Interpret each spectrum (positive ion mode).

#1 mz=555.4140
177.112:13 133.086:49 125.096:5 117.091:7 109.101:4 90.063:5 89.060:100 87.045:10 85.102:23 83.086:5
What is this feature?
Tentative composition C29H55N4O6+. The call may need more than this one scan. Confidence 0.66. Elutes at 314 s.
Annotated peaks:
  m/z 83.086 C6H11+
  m/z 85.102 C6H13+
  m/z 87.045 C4H7O2+
  m/z 109.101 C8H13+
  m/z 117.091 C6H13O2+

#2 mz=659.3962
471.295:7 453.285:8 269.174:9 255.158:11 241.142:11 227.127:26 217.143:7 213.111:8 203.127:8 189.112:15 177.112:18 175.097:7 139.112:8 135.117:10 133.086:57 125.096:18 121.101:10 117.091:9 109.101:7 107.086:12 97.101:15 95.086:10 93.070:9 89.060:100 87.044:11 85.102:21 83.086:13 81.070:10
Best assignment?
By mass alone: 135.117 C10H15+, 121.101 C9H13+, 117.091 C6H13O2+, 109.101 C8H13+, 107.086 C8H11+, 97.101 C7H13+, 95.086 C7H11+, 93.070 C7H9+, 89.060 C4H9O2+, 87.044 C4H7O2+, 85.102 C6H13+, 83.086 C6H11+, 81.070 C6H9+. Commonly read as 89.060 (polyethylene glycol unit), though other structures fit. Formula candidates: C32H60NaO12+, score 0.41. Elutes at 315 s.

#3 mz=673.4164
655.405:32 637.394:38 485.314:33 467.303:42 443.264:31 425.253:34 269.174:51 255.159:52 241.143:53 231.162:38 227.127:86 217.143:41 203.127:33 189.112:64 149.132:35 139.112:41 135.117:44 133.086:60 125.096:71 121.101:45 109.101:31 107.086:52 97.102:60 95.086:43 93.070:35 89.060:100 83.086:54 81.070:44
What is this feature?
Formula candidates: C35H61O12+, score 0.73; C36H57N4O8+, score 0.15. The first would be C35H60O12 as [M+H]+. Assuming C35H61O12+: fragment formulas: 655.405 C35H59O11+, 637.394 C35H57O10+, 467.303 C26H43O7+, 443.264 C23H39O8+, 425.253 C23H37O7+, 269.174 C15H25O4+, 255.159 C14H23O4+, 241.143 C13H21O4+, 227.127 C12H19O4+, 217.143 C11H21O4+, 203.127 C10H19O4+, 189.112 C9H17O4+, 149.132 C11H17+, 139.112 C9H15O+, 135.117 C10H15+, 121.101 C9H13+, 109.101 C8H13+, 107.086 C8H11+, 97.102 C7H13+, 95.086 C7H11+, 93.070 C7H9+, 89.060 C4H9O2+, 83.086 C6H11+, 81.070 C6H9+. Elutes at 319 s.

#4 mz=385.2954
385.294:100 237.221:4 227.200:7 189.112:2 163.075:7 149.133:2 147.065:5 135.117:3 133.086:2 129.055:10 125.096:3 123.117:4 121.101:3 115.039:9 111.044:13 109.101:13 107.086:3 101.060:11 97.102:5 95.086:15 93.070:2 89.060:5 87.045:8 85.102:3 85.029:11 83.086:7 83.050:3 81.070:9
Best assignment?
Formula candidates: C22H41O5+, score 0.75. The first would be C22H40O5 as [M+H]+. Assuming C22H41O5+: fragment formulas: 237.221 C16H29O+, 227.200 C14H27O2+, 189.112 C9H17O4+, 163.075 C10H11O2+, 149.133 C11H17+, 147.065 C6H11O4+, 135.117 C10H15+, 129.055 C6H9O3+, 123.117 C9H15+, 121.101 C9H13+, 115.039 C5H7O3+, 111.044 C6H7O2+, 109.101 C8H13+, 107.086 C8H11+, 101.060 C5H9O2+, 97.102 C7H13+, 95.086 C7H11+, 93.070 C7H9+, 87.045 C4H7O2+, 85.102 C6H13+, 85.029 C4H5O2+, 83.086 C6H11+, 83.050 C5H7O+, 81.070 C6H9+. Elutes at 320 s.

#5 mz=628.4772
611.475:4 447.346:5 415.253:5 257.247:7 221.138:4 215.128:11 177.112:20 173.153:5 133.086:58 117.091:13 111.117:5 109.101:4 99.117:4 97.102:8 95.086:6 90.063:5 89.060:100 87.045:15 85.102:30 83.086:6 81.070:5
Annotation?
Formula candidates: C35H66NO8+, score 0.82. Assuming C35H66NO8+: fragment formulas: 257.247 C16H33O2+, 215.128 C11H19O4+, 173.153 C10H21O2+, 117.091 C6H13O2+, 111.117 C8H15+, 109.101 C8H13+, 99.117 C7H15+, 97.102 C7H13+, 95.086 C7H11+, 87.045 C4H7O2+, 85.102 C6H13+, 83.086 C6H11+, 81.070 C6H9+. Elutes at 340 s.

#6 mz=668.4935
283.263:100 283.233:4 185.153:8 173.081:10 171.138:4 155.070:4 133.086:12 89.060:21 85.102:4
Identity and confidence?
Tentative composition C34H70NO11+. This ion alone may not settle the call. Confidence 0.72. Elutes at 348 s.
Annotated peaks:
  m/z 85.102 C6H13+
  m/z 89.060 C4H9O2+
  m/z 155.070 C8H11O3+
  m/z 171.138 C10H19O2+
  m/z 173.081 C8H13O4+
  m/z 185.153 C11H21O2+
  m/z 283.263 C18H35O2+

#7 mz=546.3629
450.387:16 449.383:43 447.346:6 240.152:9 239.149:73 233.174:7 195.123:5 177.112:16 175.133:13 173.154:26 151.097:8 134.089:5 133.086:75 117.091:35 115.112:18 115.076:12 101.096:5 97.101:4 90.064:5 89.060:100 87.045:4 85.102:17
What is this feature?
Likely formula C25H52O9S ([M+NH4]+, ion C25H56NO9S+). Class: Organic sulfuric acids and derivatives. Confidence 0.90. Elutes at 371 s.
Possible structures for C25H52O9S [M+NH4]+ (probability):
  CCCCCCCCCCCCCCCOCCOCCOCCOCCOCCOS(=O)(=O)O: 47%
  other: 53%
Annotated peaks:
  m/z 85.102 C6H13+
  m/z 87.045 C4H7O2+
  m/z 89.060 C4H9O2+
  m/z 97.101 C7H13+
  m/z 101.096 C6H13O+
  m/z 115.076 C6H11O2+
  m/z 115.112 C7H15O+
  m/z 117.091 C6H13O2+
  m/z 151.097 C6H15O4+
  m/z 173.154 C10H21O2+
  m/z 175.133 C9H19O3+
  m/z 177.112 C8H17O4+
  m/z 195.123 C8H19O5+
  m/z 233.174 C12H25O4+
  m/z 239.149 C10H23O6+
  m/z 449.383 C25H53O6+ loss of H3NO3S

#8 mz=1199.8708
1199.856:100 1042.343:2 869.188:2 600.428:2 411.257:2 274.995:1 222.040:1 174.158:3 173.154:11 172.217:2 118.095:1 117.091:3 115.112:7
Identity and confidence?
By mass alone: 173.154 C10H21O2+, 117.091 C6H13O2+, 115.112 C7H15O+. Elutes at 394 s.

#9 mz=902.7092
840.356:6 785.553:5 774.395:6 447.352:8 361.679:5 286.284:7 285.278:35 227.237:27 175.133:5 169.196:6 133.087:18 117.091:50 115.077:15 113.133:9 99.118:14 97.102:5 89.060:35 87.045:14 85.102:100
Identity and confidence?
By mass alone: 169.196 C12H25+, 117.091 C6H13O2+, 113.133 C8H17+, 99.118 C7H15+, 89.060 C4H9O2+, 85.102 C6H13+. Commonly read as 89.060 (polyethylene glycol unit), though other structures fit. Elutes at 397 s.

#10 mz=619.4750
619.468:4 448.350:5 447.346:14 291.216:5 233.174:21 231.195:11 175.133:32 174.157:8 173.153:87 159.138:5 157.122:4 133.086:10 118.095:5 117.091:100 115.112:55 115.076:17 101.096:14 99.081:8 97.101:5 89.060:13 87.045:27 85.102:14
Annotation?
By mass alone: 117.091 C6H13O2+, 115.112 C7H15O+, 115.076 C6H11O2+, 101.096 C6H13O+, 99.081 C6H11O+, 89.060 C4H9O2+, 87.045 C4H7O2+, 85.102 C6H13+. Formula candidates: C34H67O9+, score 0.23. Elutes at 398 s.

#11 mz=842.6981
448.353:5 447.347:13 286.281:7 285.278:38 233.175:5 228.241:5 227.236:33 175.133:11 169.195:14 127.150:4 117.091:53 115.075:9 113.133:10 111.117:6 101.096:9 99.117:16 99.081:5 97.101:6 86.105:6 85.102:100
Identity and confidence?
By mass alone: 169.195 C12H25+, 117.091 C6H13O2+, 115.075 C6H11O2+, 113.133 C8H17+, 111.117 C8H15+, 101.096 C6H13O+, 99.117 C7H15+, 97.101 C7H13+, 85.102 C6H13+. Elutes at 429 s.

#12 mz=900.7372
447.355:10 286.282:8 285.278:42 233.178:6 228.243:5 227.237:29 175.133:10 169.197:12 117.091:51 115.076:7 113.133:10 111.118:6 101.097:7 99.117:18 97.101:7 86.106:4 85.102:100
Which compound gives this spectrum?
By mass alone: 117.091 C6H13O2+, 115.076 C6H11O2+, 113.133 C8H17+, 101.097 C6H13O+, 99.117 C7H15+, 97.101 C7H13+, 85.102 C6H13+. Elutes at 450 s.

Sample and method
Source given for the study: environmental samples
MS platform: Q Exactive
Preparation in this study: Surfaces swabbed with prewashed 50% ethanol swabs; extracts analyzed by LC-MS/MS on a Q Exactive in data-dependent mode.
Sample: setting: roommates apartment; extract: 50% ethanol swab; material: surface swab
Study: MS Human Habitat Group 4
